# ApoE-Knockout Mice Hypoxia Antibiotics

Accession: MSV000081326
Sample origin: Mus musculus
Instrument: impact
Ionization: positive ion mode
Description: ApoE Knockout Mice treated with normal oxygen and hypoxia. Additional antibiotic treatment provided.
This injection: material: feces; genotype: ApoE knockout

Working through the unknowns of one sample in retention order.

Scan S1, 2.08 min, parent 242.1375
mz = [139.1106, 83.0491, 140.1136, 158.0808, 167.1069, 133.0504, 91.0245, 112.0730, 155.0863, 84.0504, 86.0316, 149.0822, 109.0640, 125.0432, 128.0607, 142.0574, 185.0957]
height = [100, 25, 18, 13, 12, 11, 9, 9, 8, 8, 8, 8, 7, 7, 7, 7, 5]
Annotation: Tentative composition C12H20NO4+. Confidence 0.59.
Fragment ions: 158.0808 = C7H12NO3+ | 139.1106 = C9H15O+ | 109.0640 = C7H9O+ | 83.0491 = C5H7O+

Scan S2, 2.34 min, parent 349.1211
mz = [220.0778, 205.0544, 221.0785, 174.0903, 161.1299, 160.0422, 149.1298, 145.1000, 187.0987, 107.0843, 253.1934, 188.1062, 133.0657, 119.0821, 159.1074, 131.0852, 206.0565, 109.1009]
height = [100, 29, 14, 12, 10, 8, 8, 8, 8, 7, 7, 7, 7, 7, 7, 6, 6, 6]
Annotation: Tentative composition C17H21N2O4S+. Confidence 0.52.
Fragment ions: 220.0778 = C12H14NOS+ | 205.0544 = C11H11NOS+• | 188.1062 = C12H14NO+ | 174.0903 = C11H12NO+ | 160.0422 = C6H10NO2S+ | 145.1000 = C11H13+ | 131.0852 = C10H11+ | 109.1009 = C8H13+ | 107.0843 = C8H11+

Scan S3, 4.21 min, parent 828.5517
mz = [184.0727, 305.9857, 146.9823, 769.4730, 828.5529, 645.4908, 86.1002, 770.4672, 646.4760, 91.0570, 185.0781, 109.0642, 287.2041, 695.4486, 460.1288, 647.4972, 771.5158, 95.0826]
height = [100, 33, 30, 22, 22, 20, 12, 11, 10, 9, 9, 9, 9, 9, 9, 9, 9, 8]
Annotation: Tentative composition C48H79NO8P+. Class: Glycerophospholipids. Confidence 0.78.
Fragment ions: 828.5529 = C48H79NO8P+ precursor | 769.4730 = C45H70O8P+ | 646.4760 = C35H69NO7P+ | 184.0727 = C5H15NO4P+ | 109.0642 = C7H9O+

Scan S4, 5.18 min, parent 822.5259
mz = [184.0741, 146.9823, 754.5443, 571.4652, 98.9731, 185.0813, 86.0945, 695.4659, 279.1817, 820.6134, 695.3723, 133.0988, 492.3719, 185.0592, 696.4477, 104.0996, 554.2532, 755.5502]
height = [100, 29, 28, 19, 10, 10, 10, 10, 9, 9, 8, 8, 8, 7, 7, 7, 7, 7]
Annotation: Ion C45H77NO10P+, likely [M+H]+ of C45H76NO10P; structure open. Class: Glycerophospholipids. Confidence 0.76.
Fragment ions: 185.0592 = C12H9O2+ | 184.0741 = C12H10NO+

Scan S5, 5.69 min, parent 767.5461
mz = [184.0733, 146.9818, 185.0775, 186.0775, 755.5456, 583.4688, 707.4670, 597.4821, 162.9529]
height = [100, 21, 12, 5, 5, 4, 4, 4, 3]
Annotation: Tentative composition C41H81KN2O6P+. Confidence 0.54.

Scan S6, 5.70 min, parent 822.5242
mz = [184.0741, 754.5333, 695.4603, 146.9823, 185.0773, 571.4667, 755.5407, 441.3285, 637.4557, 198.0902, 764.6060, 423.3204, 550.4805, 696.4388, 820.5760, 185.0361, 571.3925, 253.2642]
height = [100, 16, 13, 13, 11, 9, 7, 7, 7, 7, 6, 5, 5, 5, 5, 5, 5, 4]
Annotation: Tentative composition C45H77NO10P+. Class: Glycerophospholipids. Confidence 0.66.
Fragment ions: 695.4603 = C39H68O8P+ | 571.4667 = C37H63O4+ | 571.3925 = C28H60O9P+ | 550.4805 = C34H64NO4+ | 423.3204 = C22H48O5P+ | 198.0902 = C13H12NO+ | 185.0361 = C8H10O3P+ | 184.0741 = C12H10NO+

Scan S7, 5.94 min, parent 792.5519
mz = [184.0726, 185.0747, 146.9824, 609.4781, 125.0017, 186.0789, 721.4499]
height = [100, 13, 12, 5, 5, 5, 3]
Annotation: Tentative composition C45H79NO8P+.
Fragment ions: 184.0726 = C5H15NO4P+

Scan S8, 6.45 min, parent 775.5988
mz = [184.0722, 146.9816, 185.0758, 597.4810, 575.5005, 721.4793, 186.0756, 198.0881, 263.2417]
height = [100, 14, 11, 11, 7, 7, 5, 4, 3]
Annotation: Tentative composition C42H84N2O8P+. Confidence 0.66.
Fragment ions: 575.5005 = C37H67O4+ | 184.0722 = C5H15NO4P+

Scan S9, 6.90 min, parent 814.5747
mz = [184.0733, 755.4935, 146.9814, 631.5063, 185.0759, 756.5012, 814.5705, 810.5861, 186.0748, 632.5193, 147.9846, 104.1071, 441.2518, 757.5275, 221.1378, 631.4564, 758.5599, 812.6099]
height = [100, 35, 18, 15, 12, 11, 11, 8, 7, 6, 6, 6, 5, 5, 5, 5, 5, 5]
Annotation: Tentatively the lipid PC O-40:8;O (C48H82NO8P, [M+H-H2O]+). Confidence 0.56.
Fragment ions: 814.5705 = C48H81NO7P+ precursor | 756.5012 = C45H73O7P+• | 755.4935 = C45H72O7P+ | 441.2518 = C27H38O3P+ | 186.0748 = C8H12NO4+ | 184.0733 = C5H15NO4P+ | 104.1071 = C5H14NO+

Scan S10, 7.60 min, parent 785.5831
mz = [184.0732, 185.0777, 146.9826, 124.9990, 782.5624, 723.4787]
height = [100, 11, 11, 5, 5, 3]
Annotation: Tentatively the lipid PC 36:3 (C44H82NO8P, [M+H]+). What was isolated is the M+1 isotope of that ion. Confidence 0.60.
